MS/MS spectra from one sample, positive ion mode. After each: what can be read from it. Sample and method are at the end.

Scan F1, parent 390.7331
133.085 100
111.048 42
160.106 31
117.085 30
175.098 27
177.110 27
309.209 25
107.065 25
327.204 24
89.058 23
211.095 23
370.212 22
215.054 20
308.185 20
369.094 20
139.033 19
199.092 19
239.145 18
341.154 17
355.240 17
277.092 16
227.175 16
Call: By mass alone: 89.058 C4H9O2+. No confident formula. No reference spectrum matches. tR 3.3 min.

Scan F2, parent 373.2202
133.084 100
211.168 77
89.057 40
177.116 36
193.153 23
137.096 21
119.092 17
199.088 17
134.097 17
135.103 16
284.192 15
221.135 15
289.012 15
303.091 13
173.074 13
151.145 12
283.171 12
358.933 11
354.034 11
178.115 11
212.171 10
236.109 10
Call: Composition C19H33O7+; not identified further. A better scan would help confirm this. Much of the strong signal is not assigned to this ion. tR 3.3 min.

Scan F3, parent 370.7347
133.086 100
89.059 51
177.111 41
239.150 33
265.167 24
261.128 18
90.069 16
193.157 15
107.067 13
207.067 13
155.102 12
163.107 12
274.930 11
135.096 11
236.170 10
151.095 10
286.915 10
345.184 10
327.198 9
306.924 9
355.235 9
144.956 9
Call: By mass alone: 163.107 C6H15N2O3+, 89.059 C4H9O2+. No confident formula. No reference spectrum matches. tR 3.3 min.

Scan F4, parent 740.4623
740.466 100 precursor
723.443 23
133.087 16
177.113 15 C8H17O4+
724.451 10
221.140 5 C13H19NO2+•
265.169 4 C15H23NO3+•
131.070 4 C6H11O3+
87.042 3
309.182 2
697.051 2
195.094 2
157.083 2
353.214 2 C16H33O8+
502.240 2
447.075 2
720.412 2
737.149 2
445.195 2
677.159 2
726.422 2
738.902 2
Call: Best ion formula, uncertain: C32H70NO17+. Likely class: Organooxygen compounds. Estimated probability 0.90. tR 3.3 min.

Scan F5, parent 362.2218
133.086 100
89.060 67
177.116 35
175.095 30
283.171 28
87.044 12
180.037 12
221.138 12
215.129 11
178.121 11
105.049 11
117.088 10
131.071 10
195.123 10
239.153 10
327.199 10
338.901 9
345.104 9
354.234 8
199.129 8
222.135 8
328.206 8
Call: By mass alone: 89.060 C4H9O2+, 87.044 C4H7O2+. No confident formula. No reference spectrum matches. tR 3.3 min.

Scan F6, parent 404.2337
133.084 100
177.108 26
87.042 22
393.211 21
305.152 19
155.072 18 C11H9N+•
89.058 15
293.079 15
351.176 15
111.048 14
239.155 14 C16H19N2+ (loss of C9H11NO2)
377.234 14
173.079 13
156.077 13 C6H10N3O2+
262.961 13
299.976 12
266.170 12
348.162 11
221.139 10
189.105 10
278.131 9
327.205 9 C20H27N2O2+ (loss of C5H3N)
Call: Best ion formula, uncertain: C25H30N3O2+. Estimated probability 0.68. tR 3.3 min.

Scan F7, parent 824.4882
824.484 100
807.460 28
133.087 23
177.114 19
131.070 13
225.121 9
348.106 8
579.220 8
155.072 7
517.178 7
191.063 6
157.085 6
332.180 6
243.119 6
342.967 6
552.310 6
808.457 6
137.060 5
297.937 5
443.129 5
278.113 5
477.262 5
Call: Mass differences fit NH3 to 807.460. By mass alone: 133.087 C6H13O3+. No confident formula. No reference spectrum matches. tR 3.3 min.

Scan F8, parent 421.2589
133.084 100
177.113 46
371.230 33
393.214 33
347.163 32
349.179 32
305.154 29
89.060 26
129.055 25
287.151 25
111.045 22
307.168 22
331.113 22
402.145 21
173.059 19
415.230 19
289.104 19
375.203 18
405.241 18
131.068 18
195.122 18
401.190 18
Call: By mass alone: 111.045 C6H7O2+, 89.060 C4H9O2+. No confident formula. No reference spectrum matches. tR 3.3 min.

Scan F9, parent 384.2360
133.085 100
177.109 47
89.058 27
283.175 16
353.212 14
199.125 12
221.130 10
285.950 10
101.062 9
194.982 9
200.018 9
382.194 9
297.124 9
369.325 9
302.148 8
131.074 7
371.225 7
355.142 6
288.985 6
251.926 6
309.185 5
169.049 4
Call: Best ion formula, uncertain: C20H34NO6+. A better scan would help confirm this. tR 3.3 min.

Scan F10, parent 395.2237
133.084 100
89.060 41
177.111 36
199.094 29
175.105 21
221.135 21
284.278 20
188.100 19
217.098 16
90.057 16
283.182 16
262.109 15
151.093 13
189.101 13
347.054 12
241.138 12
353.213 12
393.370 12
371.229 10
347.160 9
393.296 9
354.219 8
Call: Mass differences fit C2H2O to 353.213. By mass alone: 89.060 C4H9O2+. No confident formula. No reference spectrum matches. tR 3.4 min.

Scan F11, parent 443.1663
233.077 100 C11H14NaO4+
135.103 23
425.204 18
263.112 17
245.100 16
246.116 14
140.068 13
437.235 13
342.164 10
234.089 9
307.256 8
379.215 8
222.029 8
195.034 7
339.242 7
380.200 7
186.144 7
327.192 7 C19H28NaO3+ (loss of C3O5)
300.071 6
285.090 6 C20H13O2+ (loss of C2H15NaO6)
383.161 6
292.128 6
Call: Best ion formula, uncertain: C22H28NaO8+. Estimated probability 0.51. tR 3.4 min.

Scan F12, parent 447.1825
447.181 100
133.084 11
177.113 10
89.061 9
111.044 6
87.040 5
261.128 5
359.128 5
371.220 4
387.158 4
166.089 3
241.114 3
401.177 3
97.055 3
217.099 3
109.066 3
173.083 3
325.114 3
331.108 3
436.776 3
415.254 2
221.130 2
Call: Mass differences fit CH2O2 to 401.177. By mass alone: 89.061 C4H9O2+. No confident formula. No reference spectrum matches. tR 3.4 min.

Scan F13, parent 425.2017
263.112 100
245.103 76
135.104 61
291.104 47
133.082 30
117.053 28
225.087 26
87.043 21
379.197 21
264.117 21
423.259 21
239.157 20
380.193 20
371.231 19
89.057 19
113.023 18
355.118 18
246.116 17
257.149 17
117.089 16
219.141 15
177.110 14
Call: Best ion formula, uncertain: C18H33O11+. A better scan would help confirm this. Much of the strong signal is not assigned to this ion. tR 3.5 min.

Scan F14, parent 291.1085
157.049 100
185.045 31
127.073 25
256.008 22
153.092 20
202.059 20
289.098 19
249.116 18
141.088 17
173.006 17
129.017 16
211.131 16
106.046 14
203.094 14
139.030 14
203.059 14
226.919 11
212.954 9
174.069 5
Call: Best ion formula, uncertain: C12H19O8+. A better scan would help confirm this. Much of the strong signal is not assigned to this ion. tR 3.6 min.

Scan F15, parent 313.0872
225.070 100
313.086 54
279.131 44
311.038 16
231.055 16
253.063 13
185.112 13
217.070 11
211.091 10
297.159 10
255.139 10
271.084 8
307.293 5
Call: Best ion formula, uncertain: C12H18NaO8+. A better scan would help confirm this. Much of the strong signal is not assigned to this ion. tR 3.6 min.

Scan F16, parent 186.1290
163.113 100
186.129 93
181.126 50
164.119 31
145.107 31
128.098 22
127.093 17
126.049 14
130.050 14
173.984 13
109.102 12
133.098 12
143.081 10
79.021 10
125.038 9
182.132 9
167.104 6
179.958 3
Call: No confident formula. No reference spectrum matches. tR 3.6 min.

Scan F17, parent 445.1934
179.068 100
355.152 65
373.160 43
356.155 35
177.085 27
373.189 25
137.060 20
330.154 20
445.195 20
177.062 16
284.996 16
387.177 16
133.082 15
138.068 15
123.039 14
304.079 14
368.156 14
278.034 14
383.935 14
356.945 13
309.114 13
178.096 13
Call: Best ion formula, uncertain: C23H29N2O7+. A better scan would help confirm this. tR 3.7 min.

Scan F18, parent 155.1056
95.085 100 C7H11+ (loss of C2H4O2)
155.107 88 precursor
109.100 54 C8H13+ (loss of CH2O2)
117.039 43
85.030 29
113.056 24
83.047 22
93.072 6
Call: Likely formula C9H14O2 ([M+H]+, ion C9H15O2+). Estimated probability 0.84. tR 3.7 min.

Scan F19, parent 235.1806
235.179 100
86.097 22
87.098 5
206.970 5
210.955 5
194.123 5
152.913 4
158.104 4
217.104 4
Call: Likely formula C14H22N2O ([M+H]+, ion C14H23N2O+). tR 3.7 min.

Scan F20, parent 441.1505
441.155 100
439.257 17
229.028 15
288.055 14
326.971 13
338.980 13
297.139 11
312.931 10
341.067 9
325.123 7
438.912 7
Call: Best ion formula, uncertain: C22H26NaO8+. A better scan would help confirm this. tR 3.8 min.

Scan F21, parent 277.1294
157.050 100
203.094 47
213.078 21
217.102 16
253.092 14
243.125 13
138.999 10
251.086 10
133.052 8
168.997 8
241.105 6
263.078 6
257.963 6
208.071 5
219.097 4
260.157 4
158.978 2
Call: Composition C12H21O7+; not identified further. A better scan would help confirm this. tR 3.9 min.

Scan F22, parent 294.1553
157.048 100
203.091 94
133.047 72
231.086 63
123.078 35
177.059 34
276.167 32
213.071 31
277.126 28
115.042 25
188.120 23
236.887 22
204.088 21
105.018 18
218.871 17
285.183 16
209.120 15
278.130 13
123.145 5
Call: Composition C12H24NO7+; not identified further. Much of the strong signal is not assigned to this ion. tR 3.9 min.

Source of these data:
Sample origin: Homo sapiens
Instrument: maXis
Preparation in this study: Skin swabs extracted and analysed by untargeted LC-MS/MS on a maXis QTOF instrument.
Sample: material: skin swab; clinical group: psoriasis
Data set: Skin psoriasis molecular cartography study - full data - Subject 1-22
Tags: Skin, Psoriasis
